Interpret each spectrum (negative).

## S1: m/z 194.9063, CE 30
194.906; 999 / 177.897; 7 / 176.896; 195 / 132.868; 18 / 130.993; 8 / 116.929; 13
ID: Likely inorganic or metal-containing ion. Elutes at 6.1 min.

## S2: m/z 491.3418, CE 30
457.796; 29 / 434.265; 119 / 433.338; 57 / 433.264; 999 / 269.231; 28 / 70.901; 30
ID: Formula candidates: C26H51O6S- 0.26. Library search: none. The spectrum may be mixed. Elutes at 6.1 min.

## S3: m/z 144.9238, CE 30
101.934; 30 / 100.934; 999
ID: Likely inorganic or metal-containing ion. This scan alone may not settle the call. Elutes at 6.1 min.

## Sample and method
Acquired on: Thermo Orbitrap Exploris 120
Sample: treatment: thermophilic isolate inoculated, 55 C for 48 hours; strain: isolate GR1; material: sterilized milk culture; method: negative ion mode; group: thermophile; chromatography: Reversed phase; ACQUITY UPLC HSS T3 (150 x 2.1mm,1.8um)
Dataset: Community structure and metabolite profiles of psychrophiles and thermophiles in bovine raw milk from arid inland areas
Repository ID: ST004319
